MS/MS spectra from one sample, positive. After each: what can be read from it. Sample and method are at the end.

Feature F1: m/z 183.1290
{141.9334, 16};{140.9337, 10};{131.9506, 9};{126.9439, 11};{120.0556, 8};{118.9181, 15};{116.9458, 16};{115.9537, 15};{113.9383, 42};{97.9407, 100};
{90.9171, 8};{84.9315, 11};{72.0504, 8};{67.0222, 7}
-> No formula scored well. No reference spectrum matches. Retention 9.9 min.

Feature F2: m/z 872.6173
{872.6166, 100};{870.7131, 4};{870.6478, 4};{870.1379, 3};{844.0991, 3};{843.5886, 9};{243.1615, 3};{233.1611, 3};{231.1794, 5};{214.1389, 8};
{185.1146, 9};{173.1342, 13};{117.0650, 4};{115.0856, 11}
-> Fragments with one fitting formula: 117.0650 C4H9N2O2+. No formula scored well. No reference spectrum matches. Retention 8.7 min.

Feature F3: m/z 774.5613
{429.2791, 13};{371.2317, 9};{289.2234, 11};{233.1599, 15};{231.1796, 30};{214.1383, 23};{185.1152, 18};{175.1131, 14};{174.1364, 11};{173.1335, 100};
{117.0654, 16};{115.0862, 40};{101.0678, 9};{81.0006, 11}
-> Fragments with one fitting formula: 117.0654 C4H9N2O2+, 115.0862 C5H11N2O+. No formula scored well. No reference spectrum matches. Retention 8.1 min.

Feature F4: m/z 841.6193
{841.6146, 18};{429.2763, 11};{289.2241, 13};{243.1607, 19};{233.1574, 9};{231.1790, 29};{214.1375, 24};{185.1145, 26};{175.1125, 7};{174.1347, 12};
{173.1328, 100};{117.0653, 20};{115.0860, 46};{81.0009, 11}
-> Fragments with one fitting formula: 173.1328 C13H17+, 117.0653 C4H9N2O2+, 115.0860 C5H11N2O+. No formula scored well. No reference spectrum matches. Retention 8.5 min.

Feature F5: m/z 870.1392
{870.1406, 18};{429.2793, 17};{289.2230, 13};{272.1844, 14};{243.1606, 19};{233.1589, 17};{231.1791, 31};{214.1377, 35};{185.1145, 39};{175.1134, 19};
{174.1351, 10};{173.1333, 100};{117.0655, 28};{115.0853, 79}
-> Fragments with one fitting formula: 173.1333 C13H17+, 117.0655 C4H9N2O2+. No formula scored well. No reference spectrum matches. Retention 8.8 min.

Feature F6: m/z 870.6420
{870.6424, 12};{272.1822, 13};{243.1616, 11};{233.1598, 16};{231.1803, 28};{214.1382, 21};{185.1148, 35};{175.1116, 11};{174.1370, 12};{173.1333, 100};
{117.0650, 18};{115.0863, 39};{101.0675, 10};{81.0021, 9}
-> Fragments with one fitting formula: 173.1333 C13H17+, 117.0650 C4H9N2O2+, 115.0863 C5H11N2O+. No formula scored well. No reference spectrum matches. Retention 8.8 min.

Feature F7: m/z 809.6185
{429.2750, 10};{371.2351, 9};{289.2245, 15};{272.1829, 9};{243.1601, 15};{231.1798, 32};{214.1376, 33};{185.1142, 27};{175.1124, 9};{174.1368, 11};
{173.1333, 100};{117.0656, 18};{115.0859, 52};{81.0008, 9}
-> Fragments with one fitting formula: 173.1333 C13H17+, 117.0656 C4H9N2O2+, 115.0859 C5H11N2O+. No formula scored well. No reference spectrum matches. Retention 8.3 min.

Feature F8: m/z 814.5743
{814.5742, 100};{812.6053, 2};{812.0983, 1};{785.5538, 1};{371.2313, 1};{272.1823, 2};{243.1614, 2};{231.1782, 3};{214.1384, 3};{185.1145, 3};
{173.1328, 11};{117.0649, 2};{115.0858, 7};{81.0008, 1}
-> Fragments with one fitting formula: 173.1328 C13H17+, 115.0858 C5H11N2O+. No formula scored well. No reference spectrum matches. Retention 8.2 min.

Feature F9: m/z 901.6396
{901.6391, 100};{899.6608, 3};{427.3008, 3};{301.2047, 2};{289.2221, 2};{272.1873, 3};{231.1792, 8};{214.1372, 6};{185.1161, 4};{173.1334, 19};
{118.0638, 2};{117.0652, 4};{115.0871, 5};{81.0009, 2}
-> Fragments with one fitting formula: 173.1334 C13H17+, 117.0652 C4H9N2O2+, 115.0871 C5H11N2O+. No formula scored well. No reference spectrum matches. Retention 9.0 min.

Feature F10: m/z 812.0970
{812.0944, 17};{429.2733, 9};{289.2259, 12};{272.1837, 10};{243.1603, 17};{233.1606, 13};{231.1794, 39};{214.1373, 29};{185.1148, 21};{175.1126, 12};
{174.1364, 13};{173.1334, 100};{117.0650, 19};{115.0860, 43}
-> Fragments with one fitting formula: 173.1334 C13H17+, 117.0650 C4H9N2O2+, 115.0860 C5H11N2O+. No formula scored well. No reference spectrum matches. Retention 8.3 min.

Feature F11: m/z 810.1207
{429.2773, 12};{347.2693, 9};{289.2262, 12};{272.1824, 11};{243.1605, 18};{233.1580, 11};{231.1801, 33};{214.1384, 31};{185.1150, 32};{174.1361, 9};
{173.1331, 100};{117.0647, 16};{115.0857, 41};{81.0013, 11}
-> Fragments with one fitting formula: 173.1331 C13H17+, 115.0857 C5H11N2O+. No formula scored well. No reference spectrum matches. Retention 8.3 min.

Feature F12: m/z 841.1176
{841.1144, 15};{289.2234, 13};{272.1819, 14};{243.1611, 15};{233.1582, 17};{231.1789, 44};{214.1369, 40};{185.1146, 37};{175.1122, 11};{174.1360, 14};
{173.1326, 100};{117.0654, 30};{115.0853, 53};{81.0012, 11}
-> Fragments with one fitting formula: 173.1326 C13H17+, 117.0654 C4H9N2O2+. No formula scored well. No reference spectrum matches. Retention 8.7 min.

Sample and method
Source given for the study: Several mushrooms species
Acquired on: impact HD
Setting: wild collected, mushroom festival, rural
Extract: methanol
Material: mushroom fruiting body tissue
Data set: Mount Pisgah Mushrooms 2019 Samples
